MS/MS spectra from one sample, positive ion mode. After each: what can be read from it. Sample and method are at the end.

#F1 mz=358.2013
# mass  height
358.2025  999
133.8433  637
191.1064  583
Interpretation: Ion formula probably C21H28NO4+. This scan alone may not settle the call. Retention 688 s. Energy setting: 23.

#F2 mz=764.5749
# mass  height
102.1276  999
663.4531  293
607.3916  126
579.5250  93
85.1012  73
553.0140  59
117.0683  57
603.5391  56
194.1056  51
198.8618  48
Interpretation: Formula: undetermined. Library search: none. Retention 682 s. Energy setting: 23.

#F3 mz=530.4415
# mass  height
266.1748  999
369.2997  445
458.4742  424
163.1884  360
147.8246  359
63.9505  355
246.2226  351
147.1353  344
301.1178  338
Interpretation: Ion formula probably C30H60NO6+. Much of the strong signal is not assigned to this ion. Retention 688 s. Energy setting: 23.

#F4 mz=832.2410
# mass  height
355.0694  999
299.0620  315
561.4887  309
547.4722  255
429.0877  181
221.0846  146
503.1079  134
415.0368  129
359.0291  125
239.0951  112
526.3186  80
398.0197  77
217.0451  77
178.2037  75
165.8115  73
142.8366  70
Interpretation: Reads as siloxane background ion. Confidence 0.95. Retention 681 s. Energy setting: 23.

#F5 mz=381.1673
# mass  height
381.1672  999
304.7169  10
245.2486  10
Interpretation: Ion formula probably C21H26NaO5+. This scan alone may not settle the call. Retention 680 s. Energy setting: 23.

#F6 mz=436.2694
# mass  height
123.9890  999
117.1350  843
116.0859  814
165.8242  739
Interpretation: Ion formula probably C24H38NO6+. This scan alone may not settle the call. Much of the strong signal is not assigned to this ion. Retention 689 s. Energy setting: 23.

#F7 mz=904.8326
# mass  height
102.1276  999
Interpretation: Ion formula probably C57H110NO6+. Confidence 0.87. Retention 686 s. Energy setting: 23.

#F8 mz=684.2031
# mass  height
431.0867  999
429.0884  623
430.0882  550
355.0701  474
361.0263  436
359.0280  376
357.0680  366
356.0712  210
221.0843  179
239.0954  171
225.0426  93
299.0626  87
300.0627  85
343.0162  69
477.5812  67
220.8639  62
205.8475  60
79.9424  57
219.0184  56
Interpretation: Reads as siloxane background ion. This scan alone may not settle the call. Confidence 0.93. Retention 686 s. Energy setting: 23.

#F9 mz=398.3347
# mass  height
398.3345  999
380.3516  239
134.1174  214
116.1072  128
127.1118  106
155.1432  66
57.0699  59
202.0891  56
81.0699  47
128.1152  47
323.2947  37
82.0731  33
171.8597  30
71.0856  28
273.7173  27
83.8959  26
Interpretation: The ion is C24H45O4+. What was isolated is the M+1 isotope of that ion. Retention 683 s. Energy setting: 23.

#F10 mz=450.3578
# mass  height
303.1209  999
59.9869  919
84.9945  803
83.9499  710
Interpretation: Ion formula probably C27H48NO4+. Much of the strong signal is not assigned to this ion. Retention 684 s. Energy setting: 23.

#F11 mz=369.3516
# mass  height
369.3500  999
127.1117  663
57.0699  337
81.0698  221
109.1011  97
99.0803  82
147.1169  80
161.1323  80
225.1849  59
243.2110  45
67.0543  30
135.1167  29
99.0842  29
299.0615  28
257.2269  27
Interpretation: The ion is C27H45+. This scan alone may not settle the call. Confidence 0.98. The spectrum may be mixed. Retention 681 s. Energy setting: 23.
Possible structures (probability): Cholesterol, CC(C)CCCC(C)C1CCC2C3CC=C4CC(O)CCC4(C)C3CCC12C as [M+H-H2O]+ (0.36) | 5-beta-cholestan-3-beta,6-beta-diol, CC(C)CCCC(C)C1CCC2C3CC(O)C4CC(O)CCC4(C)C3CCC12C as [M+H-2H2O]+ (0.08) | 5beta-cholestane-3alpha,7alpha-diol, CC(C)CCCC(C)C1CCC2C3C(O)CC4CC(O)CCC4(C)C3CCC12C as [M+H-2H2O]+ (0.03) | CCCCCCC(C)C1CCC2C3CC=C4CC(O)CCC4(C)C3CCC12C as [M+H-H2O]+ (0.03) | CC(CCC(C)(C)C)C1CCC2C3CC=C4CC(O)CCC4(C)C3CCC12C as [M+H-H2O]+ (0.03) | not listed (0.47)

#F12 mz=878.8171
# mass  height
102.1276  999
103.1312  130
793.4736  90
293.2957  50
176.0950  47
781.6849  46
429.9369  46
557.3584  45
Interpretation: The ion is C55H108NO6+. This scan alone may not settle the call. Confidence 0.95. Retention 684 s. Energy setting: 23.

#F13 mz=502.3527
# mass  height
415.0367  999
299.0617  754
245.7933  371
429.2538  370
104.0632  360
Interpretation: Reads as siloxane background ion. This scan alone may not settle the call. Confidence 0.93. Retention 686 s. Energy setting: 23.

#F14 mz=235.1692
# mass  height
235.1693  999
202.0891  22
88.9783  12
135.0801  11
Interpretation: Ion formula probably C15H23O2+. This scan alone may not settle the call. Retention 683 s. Energy setting: 23.

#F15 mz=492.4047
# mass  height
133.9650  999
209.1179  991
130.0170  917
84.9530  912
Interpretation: Ion formula probably C30H54NO4+. This scan alone may not settle the call. Much of the strong signal is not assigned to this ion. Retention 689 s. Energy setting: 23.

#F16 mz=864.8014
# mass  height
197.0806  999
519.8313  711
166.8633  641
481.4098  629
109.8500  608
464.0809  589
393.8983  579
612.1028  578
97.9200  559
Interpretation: Ion formula probably C54H106NO6+. Retention 684 s. Energy setting: 23.

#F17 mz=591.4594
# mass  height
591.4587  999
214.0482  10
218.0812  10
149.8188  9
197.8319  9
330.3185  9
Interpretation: Ion formula probably C34H64NaO6+. This scan alone may not settle the call. Retention 689 s. Energy setting: 23.

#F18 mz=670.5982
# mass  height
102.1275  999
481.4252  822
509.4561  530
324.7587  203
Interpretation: Ion formula probably C40H80NO6+. Likely class: Glycerolipids. Confidence 0.83. Retention 685 s. Energy setting: 23.

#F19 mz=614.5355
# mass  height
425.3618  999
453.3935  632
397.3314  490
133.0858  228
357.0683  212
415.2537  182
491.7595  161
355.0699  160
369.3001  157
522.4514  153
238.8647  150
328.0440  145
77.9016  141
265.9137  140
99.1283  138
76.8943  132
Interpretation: Likely formula C36H68O6 ([M+NH4]+, ion C36H72NO6+). Likely class: Glycerolipids. This scan alone may not settle the call. Confidence 0.93. Retention 688 s. Energy setting: 23.

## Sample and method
Species: Homo sapiens
Instrument: Thermo Orbitrap Exploris 240
Sample metadata: strain: HFF-hTERT fibroblasts; treatment: mock infection; time: 24 hours post infection; material: cultured fibroblast cells; sample source: Primary human fibroblast cells (HFF)
Dataset: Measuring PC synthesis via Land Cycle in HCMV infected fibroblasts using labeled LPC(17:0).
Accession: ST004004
